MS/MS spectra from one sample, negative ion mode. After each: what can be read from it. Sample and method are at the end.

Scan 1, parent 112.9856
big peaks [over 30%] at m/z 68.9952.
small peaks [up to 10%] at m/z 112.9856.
[M-H]- of C2HF3O2, probably Trifluoroacetic acid, O=C(O)C(F)(F)F. Confidence 0.81. Observed at 452 s. Collision energy 40.
Ranked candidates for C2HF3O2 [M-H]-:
  Trifluoroacetic acid, O=C(O)C(F)(F)F: 81%
  not listed: 19%
Assigned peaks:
  m/z 68.9952 CF3- (CO2 lost)
  m/z 112.9856 precursor

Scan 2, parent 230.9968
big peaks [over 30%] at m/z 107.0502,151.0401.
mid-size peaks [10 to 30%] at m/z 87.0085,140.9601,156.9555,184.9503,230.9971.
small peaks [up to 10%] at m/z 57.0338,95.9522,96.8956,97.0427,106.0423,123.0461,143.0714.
[M-H]- of C8H8O6S; a weak lead is 2-[4-(sulfooxy)phenyl]acetic acid, O=C(O)Cc1ccc(OS(=O)(=O)O)cc1 or something close to it. Confidence 0.52. Observed at 452 s. Collision energy 40.
Ranked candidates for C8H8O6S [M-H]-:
  2-[4-(sulfooxy)phenyl]acetic acid, O=C(O)Cc1ccc(OS(=O)(=O)O)cc1: 41%
  2-Hydroxyphenylacetic acid sulfate, O=C(O)Cc1ccccc1OS(=O)(=O)O: 3%
  not listed: 56%
Assigned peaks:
  m/z 87.0085 C3H3O3- (C5H4O3S lost)
  m/z 107.0502 C7H7O- (CO5S lost)
  m/z 151.0401 C8H7O3- (SO3 lost)
  m/z 230.9971 precursor

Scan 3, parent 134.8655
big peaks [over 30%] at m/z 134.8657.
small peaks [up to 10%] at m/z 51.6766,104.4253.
Likely inorganic or metal-containing ion. A better scan would help confirm this. Confidence 0.78. Observed at 456 s. Collision energy 40.

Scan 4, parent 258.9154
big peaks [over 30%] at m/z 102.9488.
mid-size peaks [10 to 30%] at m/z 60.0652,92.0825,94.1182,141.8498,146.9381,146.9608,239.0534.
Likely inorganic or metal-containing ion. A better scan would help confirm this. Confidence 0.78. Observed at 456 s. Collision energy 40.

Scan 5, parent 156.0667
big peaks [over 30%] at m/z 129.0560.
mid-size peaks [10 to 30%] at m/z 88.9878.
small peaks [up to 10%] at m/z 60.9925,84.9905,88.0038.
Likely formula C7H11NO3 ([M-H]-, ion C7H10NO3-). Confidence 0.71. Observed at 457 s. Collision energy 40.
Assigned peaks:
  m/z 129.0560 C6H9O3- (HCN lost)

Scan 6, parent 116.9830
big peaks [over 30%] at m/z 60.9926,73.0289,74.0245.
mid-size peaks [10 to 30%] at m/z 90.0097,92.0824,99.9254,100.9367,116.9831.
Tentative composition C3HO5-. Some main peaks are unassigned, so the spectrum may be mixed. Observed at 457 s. Collision energy 40.

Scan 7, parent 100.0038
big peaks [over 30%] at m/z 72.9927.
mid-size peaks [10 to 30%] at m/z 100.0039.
Likely formula C3H3NO3 ([M-H]-, ion C3H2NO3-). A better scan would help confirm this. Confidence 0.71. Observed at 457 s. Collision energy 40.
Ranked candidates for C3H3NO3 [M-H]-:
  4-hydroxy-2H-1,2-oxazol-5-one, O=c1o[nH]cc1O: 7%
  2-cyano-2-hydroxyacetic acid, N#CC(O)C(=O)O (in silico): 4%
  not listed: 89%
Assigned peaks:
  m/z 72.9927 C2HO3- (HCN lost)
  m/z 100.0039 precursor

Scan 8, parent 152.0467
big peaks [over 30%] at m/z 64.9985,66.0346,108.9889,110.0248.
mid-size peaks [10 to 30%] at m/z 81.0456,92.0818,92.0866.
Tentative composition C6H6N3O2-. Some main peaks are unassigned, so the spectrum may be mixed. Observed at 458 s. Collision energy 40.

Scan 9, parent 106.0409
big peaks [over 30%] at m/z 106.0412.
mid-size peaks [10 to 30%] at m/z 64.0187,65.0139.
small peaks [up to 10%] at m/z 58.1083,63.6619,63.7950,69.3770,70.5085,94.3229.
Likely formula C5H5N3 ([M-H]-, ion C5H4N3-). Confidence 0.98. Observed at 458 s. Collision energy 40.
Ranked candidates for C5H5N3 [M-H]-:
  2-(1-aminoethylidene)propanedinitrile, CC(N)=C(C#N)C#N: 6%
  CC(CC#N)=NC#N (in silico): 5%
  not listed: 89%
Assigned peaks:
  m/z 64.0187 C4H2N- (CH2N2 lost)
  m/z 65.0139 C3HN2- (C2H3N lost)
  m/z 106.0412 precursor

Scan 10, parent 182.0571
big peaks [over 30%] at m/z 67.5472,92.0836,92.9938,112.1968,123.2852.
Tentative composition C7H8N3O3-. This ion alone may not settle the call. Some main peaks are unassigned, so the spectrum may be mixed. Observed at 458 s. Collision energy 40.

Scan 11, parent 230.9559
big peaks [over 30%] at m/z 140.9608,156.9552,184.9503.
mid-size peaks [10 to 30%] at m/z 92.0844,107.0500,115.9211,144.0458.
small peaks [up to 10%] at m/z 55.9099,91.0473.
Likely inorganic or metal-containing ion. A better scan would help confirm this. Confidence 0.78. Observed at 460 s. Collision energy 40.

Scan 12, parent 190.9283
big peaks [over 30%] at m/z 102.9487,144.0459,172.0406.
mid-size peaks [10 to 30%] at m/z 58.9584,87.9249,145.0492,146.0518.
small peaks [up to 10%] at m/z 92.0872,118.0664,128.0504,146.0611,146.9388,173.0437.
Likely inorganic or metal-containing ion. A better scan would help confirm this. Confidence 0.78. Observed at 461 s. Collision energy 40.

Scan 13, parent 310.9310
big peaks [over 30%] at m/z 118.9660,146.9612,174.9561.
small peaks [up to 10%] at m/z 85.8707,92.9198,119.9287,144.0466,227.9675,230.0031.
Likely inorganic or metal-containing ion. A better scan would help confirm this. Confidence 0.78. Observed at 463 s. Collision energy 40.

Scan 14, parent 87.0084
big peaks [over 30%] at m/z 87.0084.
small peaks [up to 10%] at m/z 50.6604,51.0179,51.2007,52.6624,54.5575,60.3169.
Tentative composition C3H3O3-. Possibly formed in the source. Observed at 463 s. Collision energy 40.

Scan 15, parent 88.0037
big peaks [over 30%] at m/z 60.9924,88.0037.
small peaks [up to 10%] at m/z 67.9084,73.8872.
Tentative composition C2H2NO3-. Confidence 0.63. Observed at 463 s. Collision energy 40.
Ranked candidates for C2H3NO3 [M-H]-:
  Oxamic acid, NC(=O)C(=O)O: 41%
  not listed: 59%
Assigned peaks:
  m/z 60.9924 CHO3- (HCN lost)
  m/z 88.0037 precursor

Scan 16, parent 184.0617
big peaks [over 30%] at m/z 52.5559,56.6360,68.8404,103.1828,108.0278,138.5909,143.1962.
Composition C8H10NO4-; not identified further. A better scan would help confirm this. Some main peaks are unassigned, so the spectrum may be mixed. Observed at 464 s. Collision energy 40.

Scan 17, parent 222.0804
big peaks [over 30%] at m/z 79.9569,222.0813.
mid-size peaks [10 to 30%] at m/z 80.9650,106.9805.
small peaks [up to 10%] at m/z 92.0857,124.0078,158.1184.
Likely inorganic or metal-containing ion. Confidence 0.80. Observed at 465 s. Collision energy 40.

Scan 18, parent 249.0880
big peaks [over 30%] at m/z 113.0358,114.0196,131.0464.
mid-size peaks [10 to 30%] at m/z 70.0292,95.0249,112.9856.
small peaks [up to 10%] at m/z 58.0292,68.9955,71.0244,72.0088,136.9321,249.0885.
[M-H]- of C12H14N2O4; best candidate, uncertain: 4-amino-4-oxo-2-[(2-phenylacetyl)amino]butanoic acid, NC(=O)CC(NC(=O)Cc1ccccc1)C(=O)O. Confidence 0.66. Observed at 465 s. Collision energy 40.
Ranked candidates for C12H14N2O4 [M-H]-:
  4-amino-4-oxo-2-[(2-phenylacetyl)amino]butanoic acid, NC(=O)CC(NC(=O)Cc1ccccc1)C(=O)O: 66%
  not listed: 34%
Assigned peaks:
  m/z 70.0292 C3H4NO- (C9H9NO3 lost)
  m/z 72.0088 C2H2NO2- (C10H11NO2 lost)
  m/z 95.0249 C4H3N2O- (C8H10O3 lost)
  m/z 113.0358 C4H5N2O2- (C8H8O2 lost)
  m/z 114.0196 C4H4NO3- (C8H9NO lost)
  m/z 131.0464 C4H7N2O3- (C8H6O lost)
  m/z 249.0885 precursor

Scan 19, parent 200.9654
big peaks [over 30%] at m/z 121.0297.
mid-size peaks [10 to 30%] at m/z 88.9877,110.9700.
Likely inorganic or metal-containing ion. A better scan would help confirm this. Confidence 0.78. The spectrum may be mixed. Observed at 468 s. Collision energy 40.

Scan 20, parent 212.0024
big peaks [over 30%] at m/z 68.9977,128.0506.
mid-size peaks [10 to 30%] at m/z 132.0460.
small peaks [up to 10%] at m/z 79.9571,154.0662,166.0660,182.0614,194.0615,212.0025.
[M-H]- of C8H7NO4S; a weak lead is Indoxyl sulfate, O=S(=O)(O)Oc1c[nH]c2ccccc12 or something close to it. A better scan would help confirm this. Confidence 0.56. The spectrum may be mixed. Observed at 468 s. Collision energy 40.
Ranked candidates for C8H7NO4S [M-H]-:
  Indoxyl sulfate, O=S(=O)(O)Oc1c[nH]c2ccccc12: 9%
  1H-indol-7-yl hydrogen sulfate, O=S(=O)(O)Oc1cccc2cc[nH]c12: 9%
  O=S(=O)(O)Oc1ccc2[nH]ccc2c1 (in silico): 3%
  not listed: 79%
Assigned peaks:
  m/z 68.9977 C3HO2- (C5H5NO2S lost)
  m/z 132.0460 C8H6NO- (SO3 lost)
  m/z 212.0025 precursor

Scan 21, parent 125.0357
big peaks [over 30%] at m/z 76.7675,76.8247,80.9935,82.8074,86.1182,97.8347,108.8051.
Composition C5H5N2O2-; not identified further. A better scan would help confirm this. Some main peaks are unassigned, so the spectrum may be mixed. Observed at 469 s. Collision energy 40.

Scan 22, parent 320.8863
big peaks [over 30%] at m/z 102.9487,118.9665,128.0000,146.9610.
Likely inorganic or metal-containing ion. Confidence 0.65. Observed at 469 s. Collision energy 40.

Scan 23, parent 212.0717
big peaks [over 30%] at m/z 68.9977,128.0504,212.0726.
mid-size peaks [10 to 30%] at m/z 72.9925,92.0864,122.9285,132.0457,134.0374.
Likely formula C13H11NO2 ([M-H]-, ion C13H10NO2-). Confidence 0.89. Observed at 470 s. Collision energy 40.
Assigned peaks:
  m/z 68.9977 C3HO2- (C10H9N lost)
  m/z 128.0504 C9H6N- (C4H4O2 lost)
  m/z 132.0457 C8H6NO- (C5H4O lost)
  m/z 134.0374 C8H6O2-•
  m/z 212.0726 precursor

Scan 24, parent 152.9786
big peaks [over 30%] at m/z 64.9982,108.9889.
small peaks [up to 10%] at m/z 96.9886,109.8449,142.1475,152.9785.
Likely inorganic or metal-containing ion. Confidence 0.80. Observed at 471 s. Collision energy 40.

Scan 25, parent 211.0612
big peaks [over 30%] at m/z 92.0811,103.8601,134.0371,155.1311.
Likely formula C10H12O5 ([M-H]-, ion C10H11O5-). Some main peaks are unassigned, so the spectrum may be mixed. Observed at 471 s. Collision energy 40.

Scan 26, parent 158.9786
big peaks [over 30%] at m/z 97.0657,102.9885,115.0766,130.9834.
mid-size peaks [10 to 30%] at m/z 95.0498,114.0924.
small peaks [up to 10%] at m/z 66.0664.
Neutral losses: CO to 130.9834. The spectrum may be mixed. Observed at 472 s. Collision energy 40.

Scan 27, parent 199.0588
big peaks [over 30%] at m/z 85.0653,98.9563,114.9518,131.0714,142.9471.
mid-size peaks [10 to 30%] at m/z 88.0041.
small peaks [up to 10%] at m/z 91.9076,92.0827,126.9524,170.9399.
Composition C7H12NaO5-; not identified further. This ion alone may not settle the call. Some main peaks are unassigned, so the spectrum may be mixed. The spectrum may be mixed. Observed at 473 s. Collision energy 40.

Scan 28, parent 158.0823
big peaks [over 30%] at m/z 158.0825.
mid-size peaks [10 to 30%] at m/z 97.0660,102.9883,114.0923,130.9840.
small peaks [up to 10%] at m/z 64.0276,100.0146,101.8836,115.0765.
Likely formula C7H13NO3 ([M-H]-, ion C7H12NO3-). Observed at 473 s. Collision energy 40.

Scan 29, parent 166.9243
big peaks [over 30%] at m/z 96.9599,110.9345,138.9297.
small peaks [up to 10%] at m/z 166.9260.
Likely inorganic or metal-containing ion. Confidence 0.80. Observed at 473 s. Collision energy 40.

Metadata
Organism or sample type: Canis lupus familiaris
MS platform: Thermo Q Exactive Orbitrap
Study design: Serum metabolomes of diabetic dogs were compared with breed-matched healthy control dogs to test whether they resemble human type 1 diabetes. Untargeted LC-MS was run in positive and negative ion modes.
Material: serum
Run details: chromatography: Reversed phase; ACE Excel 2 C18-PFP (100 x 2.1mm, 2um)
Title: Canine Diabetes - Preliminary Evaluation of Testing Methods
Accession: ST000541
